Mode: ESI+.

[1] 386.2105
low, <5%: 175.016 [C6H8O4P+]. mid, 5-25%: 83.050 [C5H7O+], 257.058 [C11H14O5P+ (C8H19N lost)], 386.208 [C19H33NO5P+ (precursor)]. high, >25%: 313.120 [C15H22O5P+ (C4H11N lost)], 369.183 [C19H30O5P+ (NH3 lost)].
Interpretation: Tentative composition C19H33NO5P+. Estimated probability 0.57. Observed at 48 s.

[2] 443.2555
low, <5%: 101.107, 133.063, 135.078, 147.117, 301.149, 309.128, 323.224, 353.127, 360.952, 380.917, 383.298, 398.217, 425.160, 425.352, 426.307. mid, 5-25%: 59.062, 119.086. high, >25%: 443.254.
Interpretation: By mass alone: 147.117 C11H15+, 119.086 C9H11+. Observed at 59 s.

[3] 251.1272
low, <5%: 77.040, 121.034, 205.087, 205.125, 233.180. mid, 5-25%: 93.044, 105.070 [C8H9+ (C6H10O4 lost)], 177.056 [C10H9O3+ (C4H10O lost)]. high, >25%: 133.065 [C9H9O+ (C5H10O3 lost)], 149.024 [C8H5O3+ (C6H14O lost)].
Interpretation: Likely formula C14H18O4 ([M+H]+, ion C14H19O4+). Estimated probability 0.79. Observed at 53 s.

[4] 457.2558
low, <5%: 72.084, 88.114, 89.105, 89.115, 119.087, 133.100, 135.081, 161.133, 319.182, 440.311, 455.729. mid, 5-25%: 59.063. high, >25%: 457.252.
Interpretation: By mass alone: 161.133 C12H17+, 135.081 C9H11O+, 119.087 C9H11+. Observed at 53 s.

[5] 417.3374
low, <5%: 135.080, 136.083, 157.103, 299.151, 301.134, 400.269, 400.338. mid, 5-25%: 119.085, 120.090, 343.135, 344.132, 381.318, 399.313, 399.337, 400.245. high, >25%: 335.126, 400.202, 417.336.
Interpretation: Tentative composition C27H45O3+. Observed at 64 s.

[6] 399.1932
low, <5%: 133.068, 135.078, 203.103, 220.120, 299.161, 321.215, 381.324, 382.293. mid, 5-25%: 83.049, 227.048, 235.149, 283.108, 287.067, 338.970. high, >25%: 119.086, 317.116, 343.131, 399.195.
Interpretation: Mass differences fit C4H8 to 343.131. By mass alone: 119.086 C9H11+. Observed at 61 s.

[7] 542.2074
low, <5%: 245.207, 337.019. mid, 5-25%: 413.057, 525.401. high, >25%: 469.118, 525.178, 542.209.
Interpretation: Mass differences fit NH3 to 525.178. Observed at 62 s.

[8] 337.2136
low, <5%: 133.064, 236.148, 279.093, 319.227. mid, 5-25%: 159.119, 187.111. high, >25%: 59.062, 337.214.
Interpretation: Tentative composition C18H34KO3+. This ion alone may not settle the call. Observed at 71 s.

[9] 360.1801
mid, 5-25%: 105.034 [C7H5O+], 360.182 [C20H26NO5+ (precursor)]. high, >25%: 163.075 [C10H11O2+ (C10H15NO3 lost)], 343.154 [C20H23O5+ (NH3 lost)].
Interpretation: [M+NH4]+ of C20H22O5; a weak lead is Di(propylene glycol) dibenzoate, CC(COCC(C)OC(=O)c1ccccc1)OC(=O)c1ccccc1 or something close to it. Estimated probability 0.58. Observed at 58 s.
Possible structures for C20H22O5 [M+NH4]+ (probability): Di(propylene glycol) dibenzoate, CC(COCC(C)OC(=O)c1ccccc1)OC(=O)c1ccccc1 40% | 3-(3-benzoyloxypropoxy)propyl benzoate, O=C(OCCCOCCCOC(=O)c1ccccc1)c1ccccc1 8% | 2-(2-benzoyloxypropoxy)propyl benzoate, CC(COC(=O)c1ccccc1)OCC(C)OC(=O)c1ccccc1 4% | 2-(1-benzoyloxypropan-2-yloxy)propyl benzoate, CC(COC(=O)c1ccccc1)OC(C)COC(=O)c1ccccc1 3% | other 45%

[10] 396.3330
low, <5%: 177.111, 195.126, 273.249. mid, 5-25%: 89.060 [C4H9O2+], 133.085 [C6H13O3+]. high, >25%: 239.149 [C10H23O6+ (C10H23N lost)], 379.305 [C20H43O6+ (NH3 lost)], 396.334 [C20H46NO6+ (precursor)].
Interpretation: [M+NH4]+ of C20H42O6; a weak lead is 2-[2-[2-[2-(2-decoxyethoxy)ethoxy]ethoxy]ethoxy]ethanol, CCCCCCCCCCOCCOCCOCCOCCOCCO or something close to it. Likely class: Organooxygen compounds. Estimated probability 0.51. Observed at 71 s.
Possible structures for C20H42O6 [M+NH4]+ (probability): 2-[2-[2-[2-(2-decoxyethoxy)ethoxy]ethoxy]ethoxy]ethanol, CCCCCCCCCCOCCOCCOCCOCCOCCO 35% | CC(C)CCCCCCCOCCOCCOCCOCCOCCO 11% | CCCCCCC(C)CCOCCOCCOCCOCCOCCO 5% | CCCCC(C)CCCCOCCOCCOCCOCCOCCO 5% | CCCCCCCC(C)COCCOCCOCCOCCOCCO 5% | other 39%

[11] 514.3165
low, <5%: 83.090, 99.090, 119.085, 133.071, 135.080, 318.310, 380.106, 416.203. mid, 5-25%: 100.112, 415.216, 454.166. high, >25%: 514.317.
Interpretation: By mass alone: 119.085 C9H11+, 100.112 C6H14N+, 99.090 C5H11N2+. Observed at 39 s.

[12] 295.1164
low, <5%: 278.231. mid, 5-25%: 105.069 [C8H9+ (C7H10O6 lost)], 127.039 [C6H7O3+ (C9H12O3 lost)], 149.023 [C8H5O3+ (C7H14O3 lost)], 151.078, 161.098, 162.102, 165.017 [C8H5O4+ (C7H14O2 lost)], 194.132, 204.107, 221.123, 222.120, 235.132, 249.214, 277.101. high, >25%: 133.065 [C9H9O+ (C6H10O5 lost)], 277.215, 295.117 [C15H19O6+ (precursor)].
Interpretation: Tentative composition C15H19O6+. A better scan would help confirm this. Estimated probability 0.78. Observed at 43 s.

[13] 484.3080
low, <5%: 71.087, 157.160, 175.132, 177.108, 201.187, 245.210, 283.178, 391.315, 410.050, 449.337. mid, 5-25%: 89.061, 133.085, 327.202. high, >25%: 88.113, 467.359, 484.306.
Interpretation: By mass alone: 157.160 C10H21O+, 88.113 C5H14N+. Observed at 60 s.

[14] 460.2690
low, <5%: 295.118. mid, 5-25%: 135.081 [C9H11O+], 281.141 [C18H19NO2+•], 443.207. high, >25%: 119.086 [C9H11+], 415.212 [C24H31O6+ (C2H7N lost)], 460.270 [C26H38NO6+ (precursor)].
Interpretation: Tentative composition C26H38NO6+. Estimated probability 0.59. Observed at 38 s.

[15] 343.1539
low, <5%: 129.072, 175.016, 301.145 [C18H21O4+ (C2H2O lost)], 308.269. mid, 5-25%: 227.044, 234.064, 287.069. high, >25%: 105.033 [C7H5O+], 163.075 [C10H11O2+ (C10H12O3 lost)], 302.143.
Interpretation: Likely Di(propylene glycol) dibenzoate, CC(COCC(C)OC(=O)c1ccccc1)OC(=O)c1ccccc1 or a close isomer (C20H22O5, [M+H]+). A better scan would help confirm this. Estimated probability 0.71. Observed at 55 s.
Possible structures for C20H22O5 [M+H]+ (probability): Di(propylene glycol) dibenzoate, CC(COCC(C)OC(=O)c1ccccc1)OC(=O)c1ccccc1 30% | 3-(3-benzoyloxypropoxy)propyl benzoate, O=C(OCCCOCCCOC(=O)c1ccccc1)c1ccccc1 3% | 2-(2-benzoyloxypropoxy)propyl benzoate, CC(COC(=O)c1ccccc1)OCC(C)OC(=O)c1ccccc1 3% | other 64%

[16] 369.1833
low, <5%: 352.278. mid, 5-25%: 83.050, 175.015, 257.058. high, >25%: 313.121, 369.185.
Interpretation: Mass differences fit C4H8 to 313.121. Candidate ion formulas, none certain: C18H29N2O4S+ 0.14. Observed at 48 s.

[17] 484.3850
low, <5%: 89.061 [C4H9O2+], 177.111 [C8H17O4+], 221.134, 229.220, 273.240, 410.045. mid, 5-25%: 88.113, 133.085 [C6H13O3+], 327.199 [C14H31O8+ (C10H23N lost)]. high, >25%: 467.360 [C24H51O8+ (NH3 lost)], 484.383 [C24H54NO8+ (precursor)].
Interpretation: [M+NH4]+ of C24H50O8; a weak lead is CCCCCCCCCCOCCOCCOCCOCCOCCOCCOCCO or something close to it. Estimated probability 0.56. Observed at 68 s.
Possible structures for C24H50O8 [M+NH4]+ (probability): CCCCCCCCCCOCCOCCOCCOCCOCCOCCOCCO 56% | CC(C)CCCCCCCOCCOCCOCCOCCOCCOCCOCCO 6% | other 38%

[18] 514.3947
low, <5%: 89.061, 135.082 [C9H11O+], 177.112 [C8H17O4+], 319.083, 320.085, 327.207, 379.103, 380.102, 416.215, 453.159. mid, 5-25%: 119.086 [C9H11+], 133.085 [C6H13O3+], 371.228 [C16H35O9+ (C9H21N lost)]. high, >25%: 100.112, 415.211, 454.161, 497.370 [C25H53O9+ (NH3 lost)], 514.394 [C25H56NO9+ (precursor)].
Interpretation: Tentative composition C25H56NO9+. The call may need more than this one scan. Estimated probability 0.51. Observed at 49 s.

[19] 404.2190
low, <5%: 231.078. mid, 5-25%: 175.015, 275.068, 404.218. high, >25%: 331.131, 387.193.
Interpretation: Reads as metal adduct ion. Estimated probability 0.57. Observed at 49 s.

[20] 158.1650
low, <5%: 54.989, 55.056, 56.055, 58.068, 86.098, 110.098, 115.124 [C6H15N2+ (C2H5N lost)], 140.002. mid, 5-25%: 98.096 [C6H12N+ (C2H8N2 lost)], 98.975, 141.141. high, >25%: 70.067, 72.082 [C4H10N+ (C4H10N2 lost)], 84.082 [C5H10N+ (C3H10N2 lost)], 89.108 [C4H13N2+ (C4H7N lost)], 158.165 [C8H20N3+ (precursor)].
Interpretation: Tentative composition C8H20N3+. The call may need more than this one scan. Estimated probability 0.84. Observed at 40 s.
Possible structures for C8H19N3 [M+H]+ (probability): NCC=CCNCCCCN (in silico) 11% | other 89%

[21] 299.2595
low, <5%: 119.087, 133.099, 151.112 [C10H15O+ (C8H20O2 lost)], 175.144. mid, 5-25%: 81.068, 91.058, 96.950, 109.096, 114.054, 121.101 [C9H13+ (C9H22O3 lost)], 123.116 [C9H15+ (C9H20O3 lost)], 130.937, 189.168, 243.059, 245.222, 263.237 [C18H31O+ (2 H2O lost)]. high, >25%: 187.001, 281.247 [C18H33O2+ (H2O lost)].
Interpretation: Likely formula C18H34O3 ([M+H]+, ion C18H35O3+). A better scan would help confirm this. Estimated probability 0.80. Observed at 64 s.
Possible structures for C18H34O3 [M+H]+ (probability): FA 18:1+1O, CCCCCCCCC1OC1CCCCCCCC(=O)O 31% | 12-Oxooctadecanoic acid, CCCCCCC(=O)CCCCCCCCCCC(=O)O 4% | other 65%

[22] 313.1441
mid, 5-25%: 142.158, 239.070 [C15H11O3+ (C4H10O lost)]. high, >25%: 91.055 [C7H7+], 149.023 [C8H5O3+ (C11H16O lost)], 172.169, 205.085 [C12H13O3+ (C7H8O lost)], 313.143 [C19H21O4+ (precursor)].
Interpretation: Likely Benzyl butyl phthalate, CCCCOC(=O)c1ccccc1C(=O)OCc1ccccc1 or a close isomer (C19H20O4, [M+H]+). Estimated probability 0.80. Observed at 64 s.
Possible structures for C19H20O4 [M+H]+ (probability): Benzyl butyl phthalate, CCCCOC(=O)c1ccccc1C(=O)OCc1ccccc1 47% | other 53%

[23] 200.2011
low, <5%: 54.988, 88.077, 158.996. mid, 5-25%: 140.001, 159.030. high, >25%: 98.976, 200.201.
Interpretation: Tentative composition C12H26NO+. The call may need more than this one scan. Observed at 63 s.

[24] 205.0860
low, <5%: 84.996, 145.048, 188.095. mid, 5-25%: 121.029 [C7H5O2+ (C5H8O lost)], 205.083. high, >25%: 149.023 [C8H5O3+ (C4H8 lost)].
Interpretation: Tentatively Monobutyl phthalate, CCCCOC(=O)c1ccccc1C(=O)O (C12H14O4, [M+H-H2O]+). A better scan would help confirm this. Estimated probability 0.51. Observed at 63 s.
Possible structures for C12H14O4 [M+H-H2O]+ (probability): Monobutyl phthalate, CCCCOC(=O)c1ccccc1C(=O)O 51% | other 49%

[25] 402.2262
mid, 5-25%: 235.134 [C14H19O3+ (C9H13NO2 lost)]. high, >25%: 133.064 [C9H9O+], 251.127 [C14H19O4+ (C9H13NO lost)], 385.201 [C23H29O5+ (NH3 lost)].
Interpretation: Tentative composition C23H32NO5+. Estimated probability 0.67. Observed at 59 s.

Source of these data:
Sample metadata: run type: pooled QC; method: positive mode QTOF
Project: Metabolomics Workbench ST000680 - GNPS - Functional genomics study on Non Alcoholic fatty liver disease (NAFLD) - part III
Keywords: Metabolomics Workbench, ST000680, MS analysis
